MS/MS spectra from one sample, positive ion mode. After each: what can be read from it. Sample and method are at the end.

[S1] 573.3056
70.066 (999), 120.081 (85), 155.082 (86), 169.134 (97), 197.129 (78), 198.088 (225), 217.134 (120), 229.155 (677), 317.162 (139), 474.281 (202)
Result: Ion C28H41N6O7+, likely [M+H]+ of C28H40N6O7; structure open. This scan alone may not settle the call. Eluted at 10.9 min.

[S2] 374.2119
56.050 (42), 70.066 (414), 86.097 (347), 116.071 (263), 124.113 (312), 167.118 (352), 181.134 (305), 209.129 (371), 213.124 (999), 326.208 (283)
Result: Mass differences fit CH4S to 326.208. Best ion formula, uncertain: C17H32N3O4S+. Eluted at 10.9 min.

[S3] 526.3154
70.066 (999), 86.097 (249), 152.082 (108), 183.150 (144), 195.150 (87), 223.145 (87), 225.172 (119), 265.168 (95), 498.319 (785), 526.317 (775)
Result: By mass alone: 152.082 C7H10N3O+. Eluted at 10.9 min.

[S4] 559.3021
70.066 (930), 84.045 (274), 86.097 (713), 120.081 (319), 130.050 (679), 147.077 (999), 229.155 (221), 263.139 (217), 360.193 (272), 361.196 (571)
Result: By mass alone: 147.077 C5H11N2O3+, 130.050 C5H8NO3+, 120.081 C8H10N+, 86.097 C5H12N+, 84.045 C4H6NO+. Commonly read as 120.081 (phenylalanine immonium), 86.097 (leucine or isoleucine immonium), 84.045 (glutamate or glutamine fragment), though other structures fit. Eluted at 10.9 min.

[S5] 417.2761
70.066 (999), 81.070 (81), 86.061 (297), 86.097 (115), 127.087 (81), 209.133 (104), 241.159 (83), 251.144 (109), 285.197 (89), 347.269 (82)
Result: By mass alone: 127.087 C6H11N2O+, 86.097 C5H12N+, 86.061 C4H8NO+, 81.070 C6H9+. Eluted at 10.9 min.

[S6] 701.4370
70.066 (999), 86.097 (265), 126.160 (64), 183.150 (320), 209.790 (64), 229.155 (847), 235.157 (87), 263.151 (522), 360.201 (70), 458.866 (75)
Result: Best ion formula, uncertain: C35H57N8O7+. Eluted at 10.9 min.

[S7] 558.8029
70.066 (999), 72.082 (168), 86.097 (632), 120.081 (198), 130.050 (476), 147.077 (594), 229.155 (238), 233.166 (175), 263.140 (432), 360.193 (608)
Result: By mass alone: 147.077 C5H11N2O3+, 130.050 C5H8NO3+, 120.081 C8H10N+, 86.097 C5H12N+. Commonly read as 120.081 (phenylalanine immonium), 86.097 (leucine or isoleucine immonium), though other structures fit. Eluted at 10.9 min.

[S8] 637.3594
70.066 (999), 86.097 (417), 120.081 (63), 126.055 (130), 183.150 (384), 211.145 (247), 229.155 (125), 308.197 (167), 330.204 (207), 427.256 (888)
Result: Ion C30H49N6O9+, likely [M+H]+ of C30H48N6O9; structure open. This scan alone may not settle the call. Eluted at 10.9 min.
Candidates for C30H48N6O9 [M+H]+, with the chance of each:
  6% CCC(C)C(NC(=O)C1CCCN1C(=O)C1CCCN1C(=O)C(NC(=O)C1CCC(=O)N1)C(C)C)C(=O)NC(C(=O)O)C(C)O (in silico)
  5% CC(C)CC(NC(=O)C1CCCN1C(=O)C1CCCN1C(=O)C(NC(=O)C1CCC(=O)N1)C(C)C)C(=O)NC(C(=O)O)C(C)O (in silico)
  89% not listed

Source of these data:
Organism: Bacillus amyloliquefaciens
Mass spectrometer: Q Exactive
Preparation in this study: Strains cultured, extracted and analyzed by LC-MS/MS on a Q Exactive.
Strain: GZYCT-4
Project: Tiny Earth JGI strains Batch 1
